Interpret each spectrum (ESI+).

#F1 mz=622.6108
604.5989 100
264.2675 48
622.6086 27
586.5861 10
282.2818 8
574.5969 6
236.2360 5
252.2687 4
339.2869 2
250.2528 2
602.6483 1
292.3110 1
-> Best ion formula, uncertain: C40H80NO3+. Another ion of the same compound would help confirm this. Observed at 8.6 min.

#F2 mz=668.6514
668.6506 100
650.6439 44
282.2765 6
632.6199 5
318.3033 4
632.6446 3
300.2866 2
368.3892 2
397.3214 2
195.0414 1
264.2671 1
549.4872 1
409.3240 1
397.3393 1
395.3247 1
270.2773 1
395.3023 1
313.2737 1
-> Neutral losses: H2O to 650.6439. Ranked ion formulas (unconfirmed): C42H86NO4+, score 0.92. The first would be C42H85NO4 as [M+H]+. If C42H86NO4+: peaks explained: 650.6439 C42H84NO3+, 368.3892 C24H50NO+. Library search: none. Observed at 8.8 min.

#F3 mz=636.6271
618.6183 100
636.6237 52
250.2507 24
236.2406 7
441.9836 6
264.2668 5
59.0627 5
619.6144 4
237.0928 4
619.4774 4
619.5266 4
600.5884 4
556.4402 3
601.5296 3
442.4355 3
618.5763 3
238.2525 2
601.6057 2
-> Neutral losses: H2O to 618.6183. Ranked ion formulas (unconfirmed): C41H82NO3+, score 0.88. The first would be C41H81NO3 as [M+H]+. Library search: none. Observed at 8.8 min.

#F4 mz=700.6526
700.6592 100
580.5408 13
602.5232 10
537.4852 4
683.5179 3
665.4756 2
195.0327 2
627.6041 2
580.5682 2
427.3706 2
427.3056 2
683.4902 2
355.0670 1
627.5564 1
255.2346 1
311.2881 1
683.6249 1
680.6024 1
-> Composition C44H87NNaO3+; not identified further. Another ion of the same compound would help confirm this. Observed at 9.4 min.

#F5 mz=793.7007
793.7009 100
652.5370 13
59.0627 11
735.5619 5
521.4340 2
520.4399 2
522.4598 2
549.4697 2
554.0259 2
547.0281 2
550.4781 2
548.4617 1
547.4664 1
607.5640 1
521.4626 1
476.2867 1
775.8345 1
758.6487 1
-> Composition C48H93N2O6+; not identified further. Another ion of the same compound would help confirm this. Observed at 9.8 min.

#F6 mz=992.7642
798.6605 100 C50H88NO6+
797.6551 14 C58H85O+
798.7916 14
217.0134 4
533.4679 4
932.6151 3
671.4977 2
647.4896 2
932.6432 2
897.5046 2
217.0256 2
798.7383 2
974.7870 2
872.4905 2
829.4873 2
797.7001 1
957.6103 1
218.0212 1
-> Best ion formula, uncertain: C65H102NO6+. Estimated probability 0.62. Observed at 9.9 min.

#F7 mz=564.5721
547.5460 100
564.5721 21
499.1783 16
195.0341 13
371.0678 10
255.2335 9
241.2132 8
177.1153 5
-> Neutral losses: NH3 to 547.5460. Ranked ion formulas (unconfirmed): C37H74NO2+, score 0.63. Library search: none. Observed at 9.9 min.

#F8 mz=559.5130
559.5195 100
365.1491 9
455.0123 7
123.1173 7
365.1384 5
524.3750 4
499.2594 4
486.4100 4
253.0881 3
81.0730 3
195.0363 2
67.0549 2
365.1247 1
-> Small ions: 123.1173 C9H15+, 67.0549 C5H7+. Formula: undetermined. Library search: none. Observed at 10.0 min.

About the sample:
Organism or sample type: Mus musculus
Method: positive ion mode
Genotype: db/db diabetic
Material: Retina
Health: diabetic
Project: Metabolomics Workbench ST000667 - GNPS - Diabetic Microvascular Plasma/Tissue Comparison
